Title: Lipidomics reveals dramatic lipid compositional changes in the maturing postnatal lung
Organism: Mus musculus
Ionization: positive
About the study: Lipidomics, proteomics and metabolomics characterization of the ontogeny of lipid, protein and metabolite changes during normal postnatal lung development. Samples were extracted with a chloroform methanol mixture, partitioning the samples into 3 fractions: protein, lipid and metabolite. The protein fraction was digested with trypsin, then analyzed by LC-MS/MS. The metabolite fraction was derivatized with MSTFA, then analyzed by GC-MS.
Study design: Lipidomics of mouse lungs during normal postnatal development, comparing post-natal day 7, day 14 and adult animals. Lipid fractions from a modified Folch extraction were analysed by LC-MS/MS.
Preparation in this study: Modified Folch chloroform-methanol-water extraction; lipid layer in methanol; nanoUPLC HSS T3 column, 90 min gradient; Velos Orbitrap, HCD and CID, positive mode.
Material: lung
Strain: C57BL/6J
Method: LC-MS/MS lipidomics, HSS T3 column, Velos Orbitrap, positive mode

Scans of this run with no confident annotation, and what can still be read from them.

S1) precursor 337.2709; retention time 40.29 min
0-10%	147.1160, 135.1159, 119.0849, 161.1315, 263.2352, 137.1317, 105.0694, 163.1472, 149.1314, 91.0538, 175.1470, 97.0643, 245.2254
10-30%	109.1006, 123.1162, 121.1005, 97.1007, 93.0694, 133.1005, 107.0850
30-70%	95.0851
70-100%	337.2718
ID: Probably MG 18:2, C21H38O4, as [M+H-H2O]+.
Assigned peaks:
  91.0538 C7H7+
  93.0694 C7H9+
  95.0851 C7H11+
  97.0643 C6H9O+
  97.1007 C7H13+
  105.0694 C8H9+
  107.0850 C8H11+
  109.1006 C8H13+
  119.0849 C9H11+
  121.1005 C9H13+
  123.1162 C9H15+
  133.1005 C10H13+
  135.1159 C10H15+
  137.1317 C10H17+
  147.1160 C11H15+
  149.1314 C11H17+
  161.1315 C12H17+
  163.1472 C12H19+
  175.1470 C13H19+
  245.2254 C18H29+ (C3H8O3 lost)
  263.2352 C18H31O+ (C3H6O2 lost)
  337.2718 C21H37O3+ precursor

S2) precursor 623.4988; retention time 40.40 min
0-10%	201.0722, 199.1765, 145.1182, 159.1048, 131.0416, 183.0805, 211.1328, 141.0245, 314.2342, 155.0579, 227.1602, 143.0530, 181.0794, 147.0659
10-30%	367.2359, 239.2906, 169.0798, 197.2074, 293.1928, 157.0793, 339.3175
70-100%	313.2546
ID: The ion is C41H67O4+. A better scan would help confirm this.

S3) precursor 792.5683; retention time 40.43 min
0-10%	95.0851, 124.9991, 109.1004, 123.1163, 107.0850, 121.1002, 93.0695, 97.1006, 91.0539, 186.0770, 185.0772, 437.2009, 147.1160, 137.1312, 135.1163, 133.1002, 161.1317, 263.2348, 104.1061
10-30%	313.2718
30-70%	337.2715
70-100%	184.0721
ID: A weak lead: PS 36:0, C42H82NO10P, [M+H]+. A better scan would help confirm this.
Assigned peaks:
  95.0851 C7H11+
  109.1004 C8H13+
  124.9991 C2H6O4P+
  184.0721 C5H15NO4P+
  313.2718 C19H37O3+
  337.2715 C21H37O3+

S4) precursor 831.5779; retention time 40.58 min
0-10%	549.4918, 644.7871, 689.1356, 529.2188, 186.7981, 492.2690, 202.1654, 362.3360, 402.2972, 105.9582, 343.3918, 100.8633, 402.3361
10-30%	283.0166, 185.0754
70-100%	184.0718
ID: Ion formula probably C44H84N2O10P+. This ion alone may not settle the call.
Assigned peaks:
  184.0718 C5H15NO4P+

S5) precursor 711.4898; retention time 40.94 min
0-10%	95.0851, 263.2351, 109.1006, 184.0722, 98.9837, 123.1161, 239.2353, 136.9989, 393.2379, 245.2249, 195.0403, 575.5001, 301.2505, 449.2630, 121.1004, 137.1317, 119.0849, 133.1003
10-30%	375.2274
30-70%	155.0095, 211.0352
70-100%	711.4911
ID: Formula candidates: C40H72O8P+, score 0.51. Top candidate: [M+H]+ of C40H71O8P. If C40H72O8P+: assigned ions: 575.5001 C37H67O4+, 449.2630 C22H42O7P+, 393.2379 C19H38O6P+, 375.2274 C19H36O5P+, 301.2505 C21H33O+, 263.2351 C18H31O+, 245.2249 C18H29+, 239.2353 C16H31O+, 211.0352 C6H12O6P+, 195.0403 C6H12O5P+, 155.0095 C3H8O5P+, 137.1317 C10H17+, 136.9989 C3H6O4P+, 133.1003 C10H13+, 123.1161 C9H15+, 121.1004 C9H13+, 119.0849 C9H11+, 109.1006 C8H13+, 98.9837 H4O4P+, 95.0851 C7H11+.

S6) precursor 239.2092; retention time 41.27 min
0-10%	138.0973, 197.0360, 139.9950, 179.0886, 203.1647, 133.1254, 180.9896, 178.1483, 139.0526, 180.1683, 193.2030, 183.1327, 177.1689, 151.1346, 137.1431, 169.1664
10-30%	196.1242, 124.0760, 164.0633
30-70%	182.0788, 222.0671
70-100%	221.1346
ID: The ion is C14H27N2O+. A better scan would help confirm this. Much of the strong signal is not assigned to this ion.

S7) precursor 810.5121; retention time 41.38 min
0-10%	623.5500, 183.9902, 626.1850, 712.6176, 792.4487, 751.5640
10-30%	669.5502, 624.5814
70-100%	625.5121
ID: Ion formula probably C44H75NO10P+. What was isolated is the M+2 isotope of that ion.

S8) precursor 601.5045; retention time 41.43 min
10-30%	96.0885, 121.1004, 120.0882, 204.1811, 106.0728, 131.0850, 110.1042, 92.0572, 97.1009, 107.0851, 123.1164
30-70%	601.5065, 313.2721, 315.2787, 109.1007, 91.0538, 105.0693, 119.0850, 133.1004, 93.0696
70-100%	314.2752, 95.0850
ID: Fragments with one fitting formula: 133.1004 C10H13+, 131.0850 C10H11+, 123.1164 C9H15+, 121.1004 C9H13+, 119.0850 C9H11+, 109.1007 C8H13+, 107.0851 C8H11+, 105.0693 C8H9+, 97.1009 C7H13+, 95.0850 C7H11+, 93.0696 C7H9+, 91.0538 C7H7+. Commonly read as 91.0538 (benzyl or tropylium), though other structures fit.

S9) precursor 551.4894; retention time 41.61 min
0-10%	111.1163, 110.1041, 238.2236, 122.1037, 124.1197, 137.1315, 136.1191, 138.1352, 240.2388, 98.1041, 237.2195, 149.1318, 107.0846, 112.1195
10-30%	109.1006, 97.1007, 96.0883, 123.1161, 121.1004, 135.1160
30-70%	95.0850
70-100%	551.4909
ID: Fragments with one fitting formula: 149.1318 C11H17+, 137.1315 C10H17+, 135.1160 C10H15+, 123.1161 C9H15+, 121.1004 C9H13+, 111.1163 C8H15+, 109.1006 C8H13+, 107.0846 C8H11+, 97.1007 C7H13+, 95.0850 C7H11+.

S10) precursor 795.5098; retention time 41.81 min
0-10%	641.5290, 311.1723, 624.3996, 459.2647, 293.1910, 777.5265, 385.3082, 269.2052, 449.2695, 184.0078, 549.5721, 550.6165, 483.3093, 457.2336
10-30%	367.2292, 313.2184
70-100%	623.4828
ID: Ion C44H76O10P+, likely [M+H-H2O]+ of C44H77O11P; structure open. A better scan would help confirm this.
Assigned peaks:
  623.4828 C37H67O7+
  641.5290 C38H73O7+

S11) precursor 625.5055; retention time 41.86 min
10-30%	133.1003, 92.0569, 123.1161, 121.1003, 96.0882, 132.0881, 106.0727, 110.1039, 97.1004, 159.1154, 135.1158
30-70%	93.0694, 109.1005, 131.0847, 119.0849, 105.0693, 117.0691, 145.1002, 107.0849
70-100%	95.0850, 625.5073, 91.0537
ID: Fragments with one fitting formula: 159.1154 C12H15+, 145.1002 C11H13+, 135.1158 C10H15+, 133.1003 C10H13+, 131.0847 C10H11+, 123.1161 C9H15+, 121.1003 C9H13+, 119.0849 C9H11+, 117.0691 C9H9+, 109.1005 C8H13+, 107.0849 C8H11+, 105.0693 C8H9+, 97.1004 C7H13+, 95.0850 C7H11+, 93.0694 C7H9+, 91.0537 C7H7+. Commonly read as 91.0537 (benzyl or tropylium), though other structures fit.

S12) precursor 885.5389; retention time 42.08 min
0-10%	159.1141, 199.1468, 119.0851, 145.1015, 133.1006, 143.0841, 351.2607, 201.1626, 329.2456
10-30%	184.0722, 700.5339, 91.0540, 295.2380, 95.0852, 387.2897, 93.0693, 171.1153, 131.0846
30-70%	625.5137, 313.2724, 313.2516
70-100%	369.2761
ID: Probably PI 38:5, C47H81O13P, as [M+H]+.
Assigned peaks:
  91.0540 C7H7+
  93.0693 C7H9+
  95.0852 C7H11+
  119.0851 C9H11+
  131.0846 C10H11+
  133.1006 C10H13+
  143.0841 C11H11+
  171.1153 C13H15+
  184.0722 C9H12O4+•
  199.1468 C15H19+
  201.1626 C15H21+
  295.2380 C15H36O3P+
  313.2516 C22H33O+
  313.2724 C19H37O3+
  329.2456 C22H33O2+

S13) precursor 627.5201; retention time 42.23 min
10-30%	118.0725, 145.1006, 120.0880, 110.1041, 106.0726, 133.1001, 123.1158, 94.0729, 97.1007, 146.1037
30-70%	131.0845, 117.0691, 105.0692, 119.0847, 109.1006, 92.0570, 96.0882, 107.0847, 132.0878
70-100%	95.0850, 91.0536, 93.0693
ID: Fragments with one fitting formula: 145.1006 C11H13+, 133.1001 C10H13+, 131.0845 C10H11+, 123.1158 C9H15+, 119.0847 C9H11+, 117.0691 C9H9+, 109.1006 C8H13+, 107.0847 C8H11+, 105.0692 C8H9+, 97.1007 C7H13+, 95.0850 C7H11+, 93.0693 C7H9+, 91.0536 C7H7+. Commonly read as 91.0536 (benzyl or tropylium), though other structures fit.

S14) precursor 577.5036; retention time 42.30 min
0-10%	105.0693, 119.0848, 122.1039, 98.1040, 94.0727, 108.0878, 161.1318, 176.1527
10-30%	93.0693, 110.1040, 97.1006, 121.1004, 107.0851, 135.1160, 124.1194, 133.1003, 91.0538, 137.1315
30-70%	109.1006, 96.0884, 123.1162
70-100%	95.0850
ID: Fragments with one fitting formula: 161.1318 C12H17+, 137.1315 C10H17+, 135.1160 C10H15+, 133.1003 C10H13+, 123.1162 C9H15+, 121.1004 C9H13+, 119.0848 C9H11+, 109.1006 C8H13+, 107.0851 C8H11+, 105.0693 C8H9+, 97.1006 C7H13+, 95.0850 C7H11+, 93.0693 C7H9+, 91.0538 C7H7+.

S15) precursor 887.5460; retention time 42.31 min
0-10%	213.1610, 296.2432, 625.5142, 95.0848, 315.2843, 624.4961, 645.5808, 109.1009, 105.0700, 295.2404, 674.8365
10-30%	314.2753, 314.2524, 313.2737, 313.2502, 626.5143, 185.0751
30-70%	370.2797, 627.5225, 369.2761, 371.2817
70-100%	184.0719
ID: Fragments with one fitting formula: 109.1009 C8H13+, 105.0700 C8H9+, 95.0848 C7H11+.

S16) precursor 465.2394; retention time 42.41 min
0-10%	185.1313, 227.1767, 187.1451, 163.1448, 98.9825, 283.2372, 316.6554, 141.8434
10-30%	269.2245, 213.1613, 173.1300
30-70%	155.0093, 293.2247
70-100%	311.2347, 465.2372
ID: Formula candidates: C23H38NaO8+, score 0.21.

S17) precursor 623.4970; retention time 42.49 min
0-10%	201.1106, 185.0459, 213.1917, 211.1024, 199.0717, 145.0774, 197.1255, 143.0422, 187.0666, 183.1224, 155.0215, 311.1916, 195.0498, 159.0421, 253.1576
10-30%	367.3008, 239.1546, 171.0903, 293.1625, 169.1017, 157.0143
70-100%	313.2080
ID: The ion is C41H67O4+. A better scan would help confirm this. Much of the strong signal is not assigned to this ion.

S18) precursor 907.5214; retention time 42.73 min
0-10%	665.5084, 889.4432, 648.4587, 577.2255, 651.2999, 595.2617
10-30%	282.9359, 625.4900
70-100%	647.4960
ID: Ion C47H81NaO13P+, likely [M+Na]+ of C47H81O13P; structure open. A better scan would help confirm this.

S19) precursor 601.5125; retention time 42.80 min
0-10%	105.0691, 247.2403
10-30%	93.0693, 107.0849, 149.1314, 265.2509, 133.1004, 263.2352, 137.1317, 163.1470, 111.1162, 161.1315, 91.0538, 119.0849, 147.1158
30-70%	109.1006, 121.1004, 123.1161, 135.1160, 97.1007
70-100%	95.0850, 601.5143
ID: Ion C39H69O4+, likely [M+H-H2O]+ of C39H70O5; structure open.
Assigned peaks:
  91.0538 C7H7+
  93.0693 C7H9+
  95.0850 C7H11+
  97.1007 C7H13+
  105.0691 C8H9+
  107.0849 C8H11+
  109.1006 C8H13+
  111.1162 C8H15+
  119.0849 C9H11+
  121.1004 C9H13+
  123.1161 C9H15+
  133.1004 C10H13+
  135.1160 C10H15+
  137.1317 C10H17+
  147.1158 C11H15+
  149.1314 C11H17+
  161.1315 C12H17+
  163.1470 C12H19+
  247.2403 C18H31+
  263.2352 C18H31O+
  265.2509 C18H33O+
  601.5143 C39H69O4+ precursor

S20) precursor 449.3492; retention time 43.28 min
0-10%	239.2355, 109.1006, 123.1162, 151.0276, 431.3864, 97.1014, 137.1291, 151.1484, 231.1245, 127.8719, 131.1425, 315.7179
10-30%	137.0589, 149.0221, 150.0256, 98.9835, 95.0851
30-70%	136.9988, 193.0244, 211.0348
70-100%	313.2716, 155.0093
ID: Fragments with one fitting formula: 109.1006 C8H13+, 95.0851 C7H11+.

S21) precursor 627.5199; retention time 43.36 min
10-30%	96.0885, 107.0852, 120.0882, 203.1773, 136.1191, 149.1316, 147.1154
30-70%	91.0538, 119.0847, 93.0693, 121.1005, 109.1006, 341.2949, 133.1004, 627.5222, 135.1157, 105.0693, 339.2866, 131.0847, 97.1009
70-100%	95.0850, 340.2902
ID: Fragments with one fitting formula: 149.1316 C11H17+, 147.1154 C11H15+, 135.1157 C10H15+, 133.1004 C10H13+, 131.0847 C10H11+, 121.1005 C9H13+, 119.0847 C9H11+, 109.1006 C8H13+, 107.0852 C8H11+, 105.0693 C8H9+, 97.1009 C7H13+, 95.0850 C7H11+, 93.0693 C7H9+, 91.0538 C7H7+. Commonly read as 91.0538 (benzyl or tropylium), though other structures fit.

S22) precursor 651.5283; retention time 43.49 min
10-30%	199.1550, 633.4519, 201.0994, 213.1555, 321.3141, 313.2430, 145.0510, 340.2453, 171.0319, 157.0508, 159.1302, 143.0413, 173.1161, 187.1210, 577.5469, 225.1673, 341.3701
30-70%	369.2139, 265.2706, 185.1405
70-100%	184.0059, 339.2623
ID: The ion is C43H71O4+. A better scan would help confirm this. Much of the strong signal is not assigned to this ion.
